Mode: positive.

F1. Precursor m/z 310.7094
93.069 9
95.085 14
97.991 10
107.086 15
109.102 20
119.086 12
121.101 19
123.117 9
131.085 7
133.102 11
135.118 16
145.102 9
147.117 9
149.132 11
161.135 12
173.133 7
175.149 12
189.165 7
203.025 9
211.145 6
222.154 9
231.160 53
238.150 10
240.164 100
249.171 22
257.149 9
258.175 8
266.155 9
By mass alone: 109.102 C8H13+, 107.086 C8H11+. Elutes at 7.5 min.

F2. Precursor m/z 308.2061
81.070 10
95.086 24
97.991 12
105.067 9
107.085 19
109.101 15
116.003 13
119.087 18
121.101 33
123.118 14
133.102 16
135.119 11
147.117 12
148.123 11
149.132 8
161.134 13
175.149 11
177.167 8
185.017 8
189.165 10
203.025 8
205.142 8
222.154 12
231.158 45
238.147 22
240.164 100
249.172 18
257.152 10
By mass alone: 133.102 C10H13+, 123.118 C9H15+, 95.086 C7H11+. Elutes at 7.5 min.

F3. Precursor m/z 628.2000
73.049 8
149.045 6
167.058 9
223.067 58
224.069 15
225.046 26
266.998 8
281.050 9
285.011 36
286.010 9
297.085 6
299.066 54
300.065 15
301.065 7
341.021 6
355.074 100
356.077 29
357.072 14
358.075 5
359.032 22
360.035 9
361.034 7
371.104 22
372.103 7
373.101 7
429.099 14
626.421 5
Likely siloxane background ion. Elutes at 9.2 min.

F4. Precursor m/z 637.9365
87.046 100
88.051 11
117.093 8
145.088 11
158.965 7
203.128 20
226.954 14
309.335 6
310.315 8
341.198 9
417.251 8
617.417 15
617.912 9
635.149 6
By mass alone: 117.093 C6H13O2+, 87.046 C4H7O2+. Elutes at 9.3 min.

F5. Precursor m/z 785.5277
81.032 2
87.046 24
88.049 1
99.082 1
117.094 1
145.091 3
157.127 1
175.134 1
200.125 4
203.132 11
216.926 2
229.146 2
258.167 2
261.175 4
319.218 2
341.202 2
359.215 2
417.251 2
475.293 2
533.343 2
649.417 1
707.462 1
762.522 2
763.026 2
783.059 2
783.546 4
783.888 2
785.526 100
By mass alone: 99.082 C6H11O+, 87.046 C4H7O2+. Elutes at 10.1 min.

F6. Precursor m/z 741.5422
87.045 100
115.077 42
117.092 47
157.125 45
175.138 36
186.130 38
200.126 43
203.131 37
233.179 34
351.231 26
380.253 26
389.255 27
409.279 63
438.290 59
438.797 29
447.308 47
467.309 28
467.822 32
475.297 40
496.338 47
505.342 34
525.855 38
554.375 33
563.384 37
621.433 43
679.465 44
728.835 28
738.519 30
By mass alone: 115.077 C6H11O2+, 87.045 C4H7O2+. Elutes at 10.7 min.

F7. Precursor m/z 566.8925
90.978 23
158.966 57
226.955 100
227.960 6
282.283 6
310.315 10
Likely inorganic or metal-containing ion. Elutes at 11.4 min.

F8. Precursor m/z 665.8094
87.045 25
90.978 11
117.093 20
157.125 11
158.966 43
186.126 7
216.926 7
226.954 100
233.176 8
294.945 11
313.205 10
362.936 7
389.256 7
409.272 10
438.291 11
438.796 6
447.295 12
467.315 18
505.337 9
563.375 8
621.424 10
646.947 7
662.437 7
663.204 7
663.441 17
Likely inorganic or metal-containing ion. A better scan would help confirm this. Elutes at 11.4 min.

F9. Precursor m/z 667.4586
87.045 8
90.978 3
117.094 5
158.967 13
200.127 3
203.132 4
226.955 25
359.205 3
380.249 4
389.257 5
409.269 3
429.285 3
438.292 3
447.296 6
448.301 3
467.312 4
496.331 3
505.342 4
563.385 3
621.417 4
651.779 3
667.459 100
Precursor loses C2H6O to 621.417. By mass alone: 87.045 C4H7O2+. Elutes at 11.4 min.

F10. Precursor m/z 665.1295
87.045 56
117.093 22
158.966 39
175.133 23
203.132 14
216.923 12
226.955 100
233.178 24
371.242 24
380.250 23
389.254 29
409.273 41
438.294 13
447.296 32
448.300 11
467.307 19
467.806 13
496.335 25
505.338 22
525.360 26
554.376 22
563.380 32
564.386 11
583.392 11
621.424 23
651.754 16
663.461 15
By mass alone: 117.093 C6H13O2+, 87.045 C4H7O2+. Elutes at 11.5 min.

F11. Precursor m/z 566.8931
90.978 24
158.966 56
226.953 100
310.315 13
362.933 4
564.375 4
Likely inorganic or metal-containing ion. Elutes at 11.5 min.

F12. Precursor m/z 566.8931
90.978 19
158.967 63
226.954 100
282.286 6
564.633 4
Likely inorganic or metal-containing ion. Elutes at 11.5 min.

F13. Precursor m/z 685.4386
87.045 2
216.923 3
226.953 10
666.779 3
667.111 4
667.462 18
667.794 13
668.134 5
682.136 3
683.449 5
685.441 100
Tentative composition C42H63NaO4P+. Another ion of the same compound would help confirm this. Elutes at 11.6 min.

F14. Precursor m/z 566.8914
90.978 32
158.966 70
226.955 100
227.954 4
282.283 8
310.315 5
Likely inorganic or metal-containing ion. Elutes at 11.6 min.

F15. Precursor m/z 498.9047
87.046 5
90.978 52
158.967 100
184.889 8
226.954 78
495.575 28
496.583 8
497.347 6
Reads as salt cluster ion (C7H3O10F6Na6+). Elutes at 11.7 min.

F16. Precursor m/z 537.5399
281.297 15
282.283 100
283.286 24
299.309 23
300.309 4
Tentatively N-[2-(hexadecanoylamino)ethyl]hexadecanamide, CCCCCCCCCCCCCCCC(=O)NCCNC(=O)CCCCCCCCCCCCCCC or a related isomer (C34H68N2O2, [M+H]+). Elutes at 11.7 min.
Possible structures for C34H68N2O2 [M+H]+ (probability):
  N-[2-(hexadecanoylamino)ethyl]hexadecanamide, CCCCCCCCCCCCCCCC(=O)NCCNC(=O)CCCCCCCCCCCCCCC, p=55%
  other, p=45%
Peak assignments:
  281.297 = C18H37N2+
  282.283 = C18H36NO+

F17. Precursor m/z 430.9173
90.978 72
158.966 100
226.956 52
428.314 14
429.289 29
Reads as salt cluster ion (C6H6O12Na7+). Elutes at 11.7 min.

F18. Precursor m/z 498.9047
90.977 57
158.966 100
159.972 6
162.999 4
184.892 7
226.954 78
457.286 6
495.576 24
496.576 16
Reads as salt cluster ion (C7H3O10F6Na6+). Elutes at 11.7 min.

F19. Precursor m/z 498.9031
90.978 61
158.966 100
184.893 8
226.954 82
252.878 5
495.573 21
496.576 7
Reads as salt cluster ion (C7H3O10F6Na6+). Elutes at 11.8 min.

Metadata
Organism: Mus musculus
MS platform: maXis
Study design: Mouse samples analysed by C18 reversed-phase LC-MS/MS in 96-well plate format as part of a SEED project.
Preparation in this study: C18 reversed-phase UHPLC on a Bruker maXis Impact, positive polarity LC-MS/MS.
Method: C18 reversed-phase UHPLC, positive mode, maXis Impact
Data set: SEED - select analysis files
Tags: SEED
Repository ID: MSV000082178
